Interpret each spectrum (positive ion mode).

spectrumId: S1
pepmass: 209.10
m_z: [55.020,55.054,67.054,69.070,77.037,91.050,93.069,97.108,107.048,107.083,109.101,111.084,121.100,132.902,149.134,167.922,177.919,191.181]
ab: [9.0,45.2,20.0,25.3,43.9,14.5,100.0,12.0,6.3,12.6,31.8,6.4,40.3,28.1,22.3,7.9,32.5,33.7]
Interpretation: Reads as inorganic or metal-containing ion. A better scan would help confirm this. Confidence 0.78. RT 15.0 min.

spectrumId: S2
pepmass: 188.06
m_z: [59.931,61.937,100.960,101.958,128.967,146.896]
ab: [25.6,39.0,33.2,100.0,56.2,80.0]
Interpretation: Reads as inorganic or metal-containing ion. Confidence 0.80. RT 15.0 min.

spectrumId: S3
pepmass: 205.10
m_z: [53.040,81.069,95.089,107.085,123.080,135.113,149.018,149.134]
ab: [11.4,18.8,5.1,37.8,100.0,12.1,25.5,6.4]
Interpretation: Not annotated. RT 15.0 min.

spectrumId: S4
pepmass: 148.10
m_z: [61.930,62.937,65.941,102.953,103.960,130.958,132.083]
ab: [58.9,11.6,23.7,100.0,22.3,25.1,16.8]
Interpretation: Reads as inorganic or metal-containing ion. Confidence 0.80. RT 15.0 min.

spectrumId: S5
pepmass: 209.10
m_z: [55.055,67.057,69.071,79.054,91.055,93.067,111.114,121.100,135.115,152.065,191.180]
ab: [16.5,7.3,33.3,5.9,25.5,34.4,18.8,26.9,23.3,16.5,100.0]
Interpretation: Reads as inorganic or metal-containing ion. A better scan would help confirm this. Confidence 0.78. RT 15.0 min.

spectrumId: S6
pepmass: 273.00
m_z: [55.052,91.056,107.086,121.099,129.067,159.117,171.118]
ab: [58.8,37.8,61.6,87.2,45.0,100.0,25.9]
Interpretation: Reads as inorganic or metal-containing ion. A better scan would help confirm this. Confidence 0.78. RT 15.0 min.

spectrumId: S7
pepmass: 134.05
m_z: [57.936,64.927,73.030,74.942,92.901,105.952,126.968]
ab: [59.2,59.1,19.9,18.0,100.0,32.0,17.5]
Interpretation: Reads as inorganic or metal-containing ion. Confidence 0.80. RT 15.0 min.

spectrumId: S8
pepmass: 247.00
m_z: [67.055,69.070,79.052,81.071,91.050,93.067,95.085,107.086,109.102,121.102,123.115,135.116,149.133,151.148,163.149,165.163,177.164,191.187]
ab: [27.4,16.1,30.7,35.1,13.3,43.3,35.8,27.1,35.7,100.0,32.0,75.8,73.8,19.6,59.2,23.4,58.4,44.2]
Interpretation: Reads as inorganic or metal-containing ion. A better scan would help confirm this. Confidence 0.78. RT 15.0 min.

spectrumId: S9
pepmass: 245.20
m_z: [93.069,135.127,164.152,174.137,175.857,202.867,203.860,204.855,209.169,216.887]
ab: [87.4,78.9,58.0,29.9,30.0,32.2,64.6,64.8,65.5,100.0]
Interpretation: Reads as inorganic or metal-containing ion. A better scan would help confirm this. Confidence 0.78. RT 15.0 min.

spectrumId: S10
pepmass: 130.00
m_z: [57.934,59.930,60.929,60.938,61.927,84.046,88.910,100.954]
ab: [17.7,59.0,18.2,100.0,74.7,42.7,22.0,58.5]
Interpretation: Reads as inorganic or metal-containing ion. Confidence 0.80. RT 15.0 min.

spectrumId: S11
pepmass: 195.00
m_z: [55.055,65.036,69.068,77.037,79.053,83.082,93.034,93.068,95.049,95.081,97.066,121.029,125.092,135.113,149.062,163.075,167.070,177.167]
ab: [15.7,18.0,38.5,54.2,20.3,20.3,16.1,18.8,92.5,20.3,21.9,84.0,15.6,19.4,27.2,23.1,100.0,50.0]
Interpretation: Not annotated. RT 15.0 min.

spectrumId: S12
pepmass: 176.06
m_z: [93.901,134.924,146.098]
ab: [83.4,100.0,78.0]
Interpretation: Reads as inorganic or metal-containing ion. A better scan would help confirm this. Confidence 0.78. RT 15.0 min.

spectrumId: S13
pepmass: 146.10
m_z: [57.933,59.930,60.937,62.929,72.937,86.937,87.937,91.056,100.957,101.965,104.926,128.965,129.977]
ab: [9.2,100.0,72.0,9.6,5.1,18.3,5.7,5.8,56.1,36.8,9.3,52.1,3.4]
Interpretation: Reads as inorganic or metal-containing ion. Confidence 0.80. RT 15.0 min.

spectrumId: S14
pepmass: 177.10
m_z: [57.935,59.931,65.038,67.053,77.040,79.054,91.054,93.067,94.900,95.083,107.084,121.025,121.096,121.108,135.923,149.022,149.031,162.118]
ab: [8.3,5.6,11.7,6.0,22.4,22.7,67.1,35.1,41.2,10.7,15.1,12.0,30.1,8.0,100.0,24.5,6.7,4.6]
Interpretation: Low-mass fragments fit 91.054 C7H7+, 65.038 C5H5+. Possible markers: 91.054 (benzyl or tropylium). RT 15.0 min.

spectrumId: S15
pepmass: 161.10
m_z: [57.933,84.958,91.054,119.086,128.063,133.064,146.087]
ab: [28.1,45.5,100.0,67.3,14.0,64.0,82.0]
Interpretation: No confident match or formula. RT 15.0 min.

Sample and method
Species: Mus musculus
Instrument: ABI Sciex 5600 TripleTOF
Material: serum
Genotype: wild type
Treatment: none (chow diet)
This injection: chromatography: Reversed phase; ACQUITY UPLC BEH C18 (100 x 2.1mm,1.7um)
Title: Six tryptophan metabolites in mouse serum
